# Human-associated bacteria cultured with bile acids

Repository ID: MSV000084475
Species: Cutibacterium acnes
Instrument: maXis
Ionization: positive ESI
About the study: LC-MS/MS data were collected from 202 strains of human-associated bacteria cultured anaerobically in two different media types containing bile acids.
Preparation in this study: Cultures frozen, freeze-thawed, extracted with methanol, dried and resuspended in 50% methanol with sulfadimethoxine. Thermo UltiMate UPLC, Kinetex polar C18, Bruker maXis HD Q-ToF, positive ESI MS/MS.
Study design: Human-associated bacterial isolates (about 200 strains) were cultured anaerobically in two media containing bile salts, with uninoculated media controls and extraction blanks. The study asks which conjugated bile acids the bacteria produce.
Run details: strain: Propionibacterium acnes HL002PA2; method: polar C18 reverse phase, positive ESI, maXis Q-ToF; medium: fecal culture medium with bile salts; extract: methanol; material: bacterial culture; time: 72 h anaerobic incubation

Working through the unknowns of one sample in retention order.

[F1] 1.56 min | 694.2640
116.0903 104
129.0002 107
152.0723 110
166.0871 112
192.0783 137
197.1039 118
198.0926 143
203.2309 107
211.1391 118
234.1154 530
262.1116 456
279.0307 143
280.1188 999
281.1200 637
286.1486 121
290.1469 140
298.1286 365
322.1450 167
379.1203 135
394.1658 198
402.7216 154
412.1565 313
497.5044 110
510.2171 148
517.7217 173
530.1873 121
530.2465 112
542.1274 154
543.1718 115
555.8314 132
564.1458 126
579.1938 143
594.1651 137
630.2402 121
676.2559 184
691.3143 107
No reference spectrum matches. Formula: undetermined. Precursor loses H2O to 676.2559. Small ions: 166.0871 C9H12NO2+.

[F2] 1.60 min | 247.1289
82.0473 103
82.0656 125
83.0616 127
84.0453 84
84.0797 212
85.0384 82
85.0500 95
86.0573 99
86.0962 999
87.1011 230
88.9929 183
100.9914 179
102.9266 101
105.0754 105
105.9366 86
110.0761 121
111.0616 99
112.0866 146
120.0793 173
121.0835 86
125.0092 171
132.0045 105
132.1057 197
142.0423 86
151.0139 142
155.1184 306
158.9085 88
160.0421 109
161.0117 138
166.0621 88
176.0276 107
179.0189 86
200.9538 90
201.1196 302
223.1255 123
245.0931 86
Ion formula probably C10H19N2O5+.

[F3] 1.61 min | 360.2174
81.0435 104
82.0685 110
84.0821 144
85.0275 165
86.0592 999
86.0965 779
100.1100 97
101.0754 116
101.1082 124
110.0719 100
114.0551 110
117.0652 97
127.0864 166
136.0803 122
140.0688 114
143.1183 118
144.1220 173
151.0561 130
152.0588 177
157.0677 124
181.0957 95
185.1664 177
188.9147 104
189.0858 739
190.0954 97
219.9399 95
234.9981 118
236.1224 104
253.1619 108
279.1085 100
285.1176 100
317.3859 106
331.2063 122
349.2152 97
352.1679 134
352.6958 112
Ion formula probably C21H30NO4+. A better scan would help confirm this. Much of the strong signal is not assigned to this ion.

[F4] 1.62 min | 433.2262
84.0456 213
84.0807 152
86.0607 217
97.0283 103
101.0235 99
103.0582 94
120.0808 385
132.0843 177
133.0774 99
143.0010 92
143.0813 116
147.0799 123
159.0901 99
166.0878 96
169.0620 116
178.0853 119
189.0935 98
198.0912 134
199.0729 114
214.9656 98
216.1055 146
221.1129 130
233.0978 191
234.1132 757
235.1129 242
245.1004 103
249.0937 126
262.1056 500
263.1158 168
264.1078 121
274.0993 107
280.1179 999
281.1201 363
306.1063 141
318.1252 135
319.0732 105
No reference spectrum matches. Formula: undetermined. Small ions: 143.0813 C6H11N2O2+, 120.0808 C8H10N+, 101.0235 C4H5O3+, 86.0607 C4H8NO+, 84.0807 C5H10N+.

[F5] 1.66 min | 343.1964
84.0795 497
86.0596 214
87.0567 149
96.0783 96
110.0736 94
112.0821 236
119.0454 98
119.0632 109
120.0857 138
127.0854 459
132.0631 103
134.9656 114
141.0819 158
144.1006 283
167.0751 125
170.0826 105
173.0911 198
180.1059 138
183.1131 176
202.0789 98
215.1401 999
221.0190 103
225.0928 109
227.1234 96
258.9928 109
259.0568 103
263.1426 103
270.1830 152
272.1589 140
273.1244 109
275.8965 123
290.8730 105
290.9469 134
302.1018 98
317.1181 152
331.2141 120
Ion formula probably C15H27N4O5+. A better scan would help confirm this.

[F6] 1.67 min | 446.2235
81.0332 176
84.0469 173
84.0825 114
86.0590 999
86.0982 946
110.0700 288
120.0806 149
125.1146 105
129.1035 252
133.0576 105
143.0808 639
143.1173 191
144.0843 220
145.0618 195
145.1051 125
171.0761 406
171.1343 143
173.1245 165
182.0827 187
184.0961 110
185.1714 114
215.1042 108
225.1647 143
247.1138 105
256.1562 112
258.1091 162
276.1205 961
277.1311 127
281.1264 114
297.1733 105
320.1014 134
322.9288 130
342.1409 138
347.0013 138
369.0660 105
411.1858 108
Ion C18H32N5O8+, likely [M+H]+ of C18H31N5O8; structure open. A better scan would help confirm this. Confidence 0.80.
Annotated peaks: 411.1858 = C18H27N4O7+ loss of H2O + NH3 | 342.1409 = C13H20N5O6+ loss of C5H12O2 | 320.1014 = C15H16N2O6+• | 277.1311 = C15H19NO4+• | 258.1091 = C10H16N3O5+ loss of C8H16N2O3 | 256.1562 = C16H20N2O+• | 215.1042 = C12H13N3O+• | 184.0961 = C9H14NO3+ | 171.0761 = C7H11N2O3+ | 143.1173 = C7H15N2O+ | 143.0808 = C6H11N2O2+ | 120.0806 = C8H10N+ | 81.0332 = C5H5O+

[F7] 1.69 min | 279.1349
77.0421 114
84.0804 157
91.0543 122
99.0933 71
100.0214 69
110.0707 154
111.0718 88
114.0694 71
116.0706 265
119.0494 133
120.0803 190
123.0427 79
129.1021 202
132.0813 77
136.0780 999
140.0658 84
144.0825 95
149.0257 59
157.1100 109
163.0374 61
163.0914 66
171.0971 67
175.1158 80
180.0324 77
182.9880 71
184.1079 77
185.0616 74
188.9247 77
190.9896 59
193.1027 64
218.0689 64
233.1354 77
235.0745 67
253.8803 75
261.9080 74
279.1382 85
Ion formula C14H19N2O4+; adduct and structure open. A better scan would help confirm this. Much of the strong signal is not assigned to this ion.

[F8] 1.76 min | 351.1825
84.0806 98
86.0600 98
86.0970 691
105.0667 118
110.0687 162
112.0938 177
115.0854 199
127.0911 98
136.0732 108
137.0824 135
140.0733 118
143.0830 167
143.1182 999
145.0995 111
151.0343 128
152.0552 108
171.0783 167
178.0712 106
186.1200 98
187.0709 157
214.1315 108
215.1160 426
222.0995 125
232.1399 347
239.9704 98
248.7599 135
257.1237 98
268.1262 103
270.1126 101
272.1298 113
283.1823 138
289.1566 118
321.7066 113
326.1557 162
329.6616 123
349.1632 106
Ion formula probably C19H28ClN2O2+. A better scan would help confirm this.

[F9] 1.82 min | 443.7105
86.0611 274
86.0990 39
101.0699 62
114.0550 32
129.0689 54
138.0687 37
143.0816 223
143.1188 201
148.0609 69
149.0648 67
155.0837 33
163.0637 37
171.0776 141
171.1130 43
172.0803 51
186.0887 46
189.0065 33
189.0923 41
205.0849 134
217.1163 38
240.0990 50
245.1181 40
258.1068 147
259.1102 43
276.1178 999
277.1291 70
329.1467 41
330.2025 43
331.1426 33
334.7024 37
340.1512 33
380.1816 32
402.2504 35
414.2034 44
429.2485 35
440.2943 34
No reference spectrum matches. Formula: undetermined. Small ions: 143.1188 C7H15N2O+, 143.0816 C6H11N2O2+.

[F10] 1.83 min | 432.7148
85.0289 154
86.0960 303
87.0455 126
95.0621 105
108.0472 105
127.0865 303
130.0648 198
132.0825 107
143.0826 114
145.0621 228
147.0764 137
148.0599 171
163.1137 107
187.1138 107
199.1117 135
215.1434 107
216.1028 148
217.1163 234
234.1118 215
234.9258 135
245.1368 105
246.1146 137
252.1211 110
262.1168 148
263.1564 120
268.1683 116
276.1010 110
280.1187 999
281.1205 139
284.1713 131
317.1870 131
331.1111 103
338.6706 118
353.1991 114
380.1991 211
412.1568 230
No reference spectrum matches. Formula: undetermined. Small ions: 147.0764 C5H11N2O3+, 130.0648 C9H8N+, 86.0960 C5H12N+, 85.0289 C4H5O2+.

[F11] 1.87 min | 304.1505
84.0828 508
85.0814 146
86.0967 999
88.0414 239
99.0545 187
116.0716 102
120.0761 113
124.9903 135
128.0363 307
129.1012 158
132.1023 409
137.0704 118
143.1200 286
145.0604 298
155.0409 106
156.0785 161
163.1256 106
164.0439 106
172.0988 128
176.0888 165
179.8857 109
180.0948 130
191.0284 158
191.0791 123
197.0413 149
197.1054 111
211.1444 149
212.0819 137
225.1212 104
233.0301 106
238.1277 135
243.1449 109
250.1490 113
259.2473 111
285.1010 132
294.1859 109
Ion formula probably C12H22N3O6+.

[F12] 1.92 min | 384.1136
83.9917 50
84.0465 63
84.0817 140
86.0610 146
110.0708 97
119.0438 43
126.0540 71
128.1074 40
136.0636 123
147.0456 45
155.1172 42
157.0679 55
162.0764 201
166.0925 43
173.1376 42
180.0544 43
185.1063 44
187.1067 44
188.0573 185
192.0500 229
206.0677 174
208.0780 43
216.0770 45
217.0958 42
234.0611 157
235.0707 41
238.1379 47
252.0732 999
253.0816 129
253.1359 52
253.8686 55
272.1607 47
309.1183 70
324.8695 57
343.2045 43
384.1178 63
[M+H]+ of C14H17N5O8; best candidate, uncertain: S-N6-succinyladenosine, O=C(O)CC(Nc1ncnc2c1ncn2C1OC(CO)C(O)C1O)C(=O)O. Class: Purine nucleosides. Confidence 0.51.
Annotated peaks: 384.1178 = C14H18N5O8+ precursor | 309.1183 = C13H17N4O5+ loss of CHNO3 | 253.0816 = C11H13N2O5+ loss of C3H5N3O3 | 252.0732 = C9H10N5O4+ loss of C5H8O4 | 235.0707 = C11H11N2O4+ loss of C3H7N3O4 | 216.0770 = C11H10N3O2+ loss of C3H8N2O6 | 206.0677 = C8H8N5O2+ loss of C6H10O6 | 192.0500 = C6H10NO6+ loss of C8H8N4O2 | 188.0573 = C8H6N5O+ loss of C6H12O7 | 185.1063 = C12H13N2+ loss of C2H5N3O8 | 162.0764 = C6H12NO4+ | 155.1172 = C8H15N2O+ | 136.0636 = C7H8N2O+• | 128.1074 = C7H14NO+ | 126.0540 = C6H8NO2+ | 110.0708 = C5H8N3+ | 86.0610 = C4H8NO+ | 84.0817 = C5H10N+
Possible structures for C14H17N5O8 [M+H]+ (probability): S-N6-succinyladenosine, O=C(O)CC(Nc1ncnc2c1ncn2C1OC(CO)C(O)C1O)C(=O)O (0.51) | something else (0.49)

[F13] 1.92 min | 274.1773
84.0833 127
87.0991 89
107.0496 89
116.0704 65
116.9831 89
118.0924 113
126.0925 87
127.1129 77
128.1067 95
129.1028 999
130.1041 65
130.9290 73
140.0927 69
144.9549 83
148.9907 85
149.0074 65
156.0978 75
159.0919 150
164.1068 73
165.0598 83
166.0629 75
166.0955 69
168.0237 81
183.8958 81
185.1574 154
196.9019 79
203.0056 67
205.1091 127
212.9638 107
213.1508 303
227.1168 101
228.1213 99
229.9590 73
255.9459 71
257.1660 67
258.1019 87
Ion C12H24N3O4+, likely [M+H]+ of C12H23N3O4; structure open. A better scan would help confirm this. Confidence 0.71.
Annotated peaks: 205.1091 = C12H15NO2+• | 164.1068 = C10H14NO+ loss of C2H10N2O3 | 159.0919 = C10H11N2+ loss of C2H13NO4 | 129.1028 = C6H13N2O+ loss of C6H11NO3 | 128.1067 = C7H14NO+ loss of C5H10N2O3 | 116.0704 = C5H10NO2+ loss of C7H14N2O2 | 107.0496 = C7H7O+ loss of C5H17N3O3
Possible structures for C12H23N3O4 [M+H]+ (probability): Gly-Val-Val, CC(C)C(NC(=O)C(NC(=O)CN)C(C)C)C(=O)O (0.13) | something else (0.87)

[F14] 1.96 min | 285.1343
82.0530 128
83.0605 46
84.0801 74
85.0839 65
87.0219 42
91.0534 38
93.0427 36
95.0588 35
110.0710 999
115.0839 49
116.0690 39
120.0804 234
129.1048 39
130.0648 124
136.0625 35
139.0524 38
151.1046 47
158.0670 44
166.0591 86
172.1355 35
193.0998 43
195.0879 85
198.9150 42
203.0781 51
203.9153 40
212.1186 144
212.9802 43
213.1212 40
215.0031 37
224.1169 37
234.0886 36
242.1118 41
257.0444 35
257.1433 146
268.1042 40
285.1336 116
[M+H]+ of C15H16N4O2; a weak lead is CYCLO(-HIS-PHE), O=C1NC(Cc2cnc[nH]2)C(=O)NC1Cc1ccccc1 or something close to it. Class: Carboxylic acids and derivatives. Confidence 0.66.
Annotated peaks: 285.1336 = C15H17N4O2+ precursor | 212.1186 = C13H14N3+ loss of C2H3NO2 | 195.0879 = C8H11N4O2+ loss of C7H6 | 130.0648 = C9H8N+ loss of C6H9N3O2 | 120.0804 = C8H10N+ loss of C7H7N3O2 | 110.0710 = C5H8N3+ loss of C10H9NO2 | 84.0801 = C5H10N+ | 83.0605 = C4H7N2+
Possible structures (probability): CYCLO(-HIS-PHE), O=C1NC(Cc2cnc[nH]2)C(=O)NC1Cc1ccccc1 as [M+H]+ (0.66) | Phe-his, NC(Cc1ccccc1)C(=O)NC(Cc1cnc[nH]1)C(=O)O as [M+H-H2O]+ (0.09) | something else (0.25)

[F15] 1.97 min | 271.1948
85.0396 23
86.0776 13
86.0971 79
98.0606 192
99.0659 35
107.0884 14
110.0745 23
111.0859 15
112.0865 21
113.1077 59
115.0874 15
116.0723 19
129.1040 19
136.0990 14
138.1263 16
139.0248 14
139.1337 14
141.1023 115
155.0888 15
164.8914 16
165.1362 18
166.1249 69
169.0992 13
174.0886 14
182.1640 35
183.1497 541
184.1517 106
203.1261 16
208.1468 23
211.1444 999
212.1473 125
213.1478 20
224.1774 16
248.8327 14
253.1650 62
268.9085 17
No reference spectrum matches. Formula: undetermined. Small ions: 113.1077 C6H13N2+, 86.0971 C5H12N+.

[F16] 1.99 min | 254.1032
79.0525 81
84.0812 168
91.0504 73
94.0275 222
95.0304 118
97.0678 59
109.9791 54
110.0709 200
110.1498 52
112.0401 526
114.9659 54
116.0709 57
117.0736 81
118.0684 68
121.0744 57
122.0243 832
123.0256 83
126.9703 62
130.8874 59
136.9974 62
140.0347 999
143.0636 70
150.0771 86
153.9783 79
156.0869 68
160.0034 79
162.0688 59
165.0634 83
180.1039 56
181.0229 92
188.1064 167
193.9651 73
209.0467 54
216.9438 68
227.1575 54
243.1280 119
Ion formula probably C12H16NO5+. Confidence 0.56.
Annotated peaks: 140.0347 = C6H6NO3+ loss of C6H10O2 | 122.0243 = C6H4NO2+ loss of C6H12O3 | 116.0709 = C5H10NO2+ loss of C7H6O3 | 112.0401 = C5H6NO2+ loss of C7H10O3 | 84.0812 = C5H10N+ loss of C7H6O5
